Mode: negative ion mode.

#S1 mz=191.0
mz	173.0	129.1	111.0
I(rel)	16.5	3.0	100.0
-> Ion formula probably C6H7O7-. This scan alone may not settle the call. It comes off at 544 s. Energy setting: 35.
Structure candidates for C6H8O7 [M-H]-, most likely first: Citric acid, O=C(O)CC(O)(CC(=O)O)C(=O)O: 0.26; Glucaro-1,4-lactone, O=C1OC(C(O)C(=O)O)C(O)C1O: 0.07; Isocitric acid, O=C(O)CC(C(=O)O)C(O)C(=O)O: 0.03; none of these: 0.64

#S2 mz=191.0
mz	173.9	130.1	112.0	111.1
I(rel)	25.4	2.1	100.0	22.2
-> Ion formula probably C6H7O7-. This scan alone may not settle the call. It comes off at 545 s. Energy setting: 35.

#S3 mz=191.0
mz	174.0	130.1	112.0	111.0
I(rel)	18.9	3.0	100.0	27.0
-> Ion formula probably C6H7O7-. This scan alone may not settle the call. It comes off at 541 s. Energy setting: 35.
Structure candidates for C6H8O7 [M-H]-, most likely first: Citric acid, O=C(O)CC(O)(CC(=O)O)C(=O)O: 0.26; Glucaro-1,4-lactone, O=C1OC(C(O)C(=O)O)C(O)C1O: 0.05; none of these: 0.69

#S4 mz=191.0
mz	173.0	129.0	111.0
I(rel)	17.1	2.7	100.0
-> Reads as inorganic or metal-containing ion. It comes off at 539 s. Energy setting: 35.

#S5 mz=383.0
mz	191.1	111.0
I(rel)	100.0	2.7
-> Ion formula C12H15O14-; adduct and structure open. Another ion of the same compound would help confirm this. It comes off at 535 s. Energy setting: 35.

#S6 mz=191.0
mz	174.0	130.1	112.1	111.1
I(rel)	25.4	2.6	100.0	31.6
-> Ion formula probably C6H7O7-. This scan alone may not settle the call. It comes off at 536 s. Energy setting: 35.

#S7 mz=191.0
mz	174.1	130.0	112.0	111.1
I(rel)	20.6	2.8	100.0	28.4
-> Ion formula probably C6H7O7-. This scan alone may not settle the call. It comes off at 538 s. Energy setting: 35.

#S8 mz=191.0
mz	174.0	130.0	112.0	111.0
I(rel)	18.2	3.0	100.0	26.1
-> Ion formula probably C6H7O7-. This scan alone may not settle the call. It comes off at 540 s. Energy setting: 35.

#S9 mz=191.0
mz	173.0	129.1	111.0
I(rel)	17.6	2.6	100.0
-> Ion formula probably C6H7O7-. This scan alone may not settle the call. It comes off at 545 s. Energy setting: 35.

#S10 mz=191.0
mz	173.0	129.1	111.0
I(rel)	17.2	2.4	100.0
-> Ion formula probably C6H7O7-. This scan alone may not settle the call. It comes off at 537 s. Energy setting: 35.

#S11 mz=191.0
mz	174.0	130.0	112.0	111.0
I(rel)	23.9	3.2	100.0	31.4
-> Ion formula probably C6H7O7-. This scan alone may not settle the call. It comes off at 543 s. Energy setting: 35.

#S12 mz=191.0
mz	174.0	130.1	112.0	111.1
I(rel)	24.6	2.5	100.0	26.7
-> Ion formula probably C6H7O7-. This scan alone may not settle the call. It comes off at 546 s. Energy setting: 35.

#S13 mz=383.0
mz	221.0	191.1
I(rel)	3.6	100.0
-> Ion formula C12H15O14-; adduct and structure open. Another ion of the same compound would help confirm this. It comes off at 537 s. Energy setting: 35.

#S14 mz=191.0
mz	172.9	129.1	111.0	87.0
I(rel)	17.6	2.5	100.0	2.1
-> Ion formula probably C6H7O7-. This scan alone may not settle the call. It comes off at 540 s. Energy setting: 35.

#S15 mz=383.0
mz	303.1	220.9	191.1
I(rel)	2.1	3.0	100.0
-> Ion formula C12H15O14-; adduct and structure open. Another ion of the same compound would help confirm this. It comes off at 539 s. Energy setting: 35.

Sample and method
Listed for the study as a whole: Jatropha curcas, blank sample
MS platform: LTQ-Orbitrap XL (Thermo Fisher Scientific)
Sample: dev stage: stage 1 (female flower-buds); organism: Jatropha curcas; tissue: fruit
Title: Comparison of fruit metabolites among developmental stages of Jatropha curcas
